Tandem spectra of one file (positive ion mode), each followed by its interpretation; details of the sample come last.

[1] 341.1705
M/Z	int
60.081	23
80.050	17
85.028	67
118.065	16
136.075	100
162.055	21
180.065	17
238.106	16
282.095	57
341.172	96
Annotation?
By mass alone: 118.065 C8H8N+, 85.028 C4H5O2+, 80.050 C5H6N+, 60.081 C3H10N+. Commonly read as 85.028 (the acylcarnitine marker), though other structures fit. Formula: undetermined. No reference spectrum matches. Retention time: 9.4 min.

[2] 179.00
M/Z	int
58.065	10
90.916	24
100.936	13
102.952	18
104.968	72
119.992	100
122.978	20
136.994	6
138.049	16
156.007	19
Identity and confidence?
Formula: undetermined. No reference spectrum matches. Retention time: 9.5 min.

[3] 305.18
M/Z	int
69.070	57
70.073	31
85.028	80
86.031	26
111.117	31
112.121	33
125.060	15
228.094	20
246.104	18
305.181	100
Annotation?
By mass alone: 85.028 C4H5O2+, 69.070 C5H9+. Formula: undetermined. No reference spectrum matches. Retention time: 9.5 min.

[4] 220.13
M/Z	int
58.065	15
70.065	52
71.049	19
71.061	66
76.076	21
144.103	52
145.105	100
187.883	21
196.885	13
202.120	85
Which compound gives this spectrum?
By mass alone: 76.076 C3H10NO+, 71.061 C3H7N2+, 71.049 C4H7O+, 70.065 C4H8N+, 58.065 C3H8N+. Commonly read as 70.065 (proline immonium), though other structures fit. Formula: undetermined. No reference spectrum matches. Retention time: 9.5 min.

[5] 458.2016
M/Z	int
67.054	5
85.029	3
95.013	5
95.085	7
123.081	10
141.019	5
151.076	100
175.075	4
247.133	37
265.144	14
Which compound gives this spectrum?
By mass alone: 123.081 C8H11O+, 95.085 C7H11+, 95.013 C5H3O2+. Formula: undetermined. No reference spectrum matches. Retention time: 9.5 min.

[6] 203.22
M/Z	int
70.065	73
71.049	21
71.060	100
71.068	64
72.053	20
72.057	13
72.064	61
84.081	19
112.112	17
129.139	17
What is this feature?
Formula: undetermined. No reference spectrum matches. Retention time: 9.6 min.

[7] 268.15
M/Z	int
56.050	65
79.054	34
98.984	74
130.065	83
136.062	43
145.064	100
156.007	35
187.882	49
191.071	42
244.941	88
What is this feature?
By mass alone: 136.062 C5H6N5+, 79.054 C6H7+, 56.050 C3H6N+. Commonly read as 136.062 (protonated adenine), though other structures fit. Formula: undetermined. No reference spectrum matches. Retention time: 9.6 min.

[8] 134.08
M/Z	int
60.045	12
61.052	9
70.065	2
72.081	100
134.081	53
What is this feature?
By mass alone: 72.081 C4H10N+, 60.045 C2H6NO+. Formula: undetermined. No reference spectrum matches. Retention time: 9.7 min.

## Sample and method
Sample origin: Homo sapiens
Mass spectrometer: Q Exactive
Study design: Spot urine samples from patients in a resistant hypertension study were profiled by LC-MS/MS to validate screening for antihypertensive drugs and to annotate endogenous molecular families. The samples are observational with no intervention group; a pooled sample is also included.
Sample: clinical group: resistant hypertension patients; method: pHILIC, Q Exactive, positive mode MS/MS; smoking: Smoker; extract: chloroform/methanol/water (1:3:1); material: urine
Study: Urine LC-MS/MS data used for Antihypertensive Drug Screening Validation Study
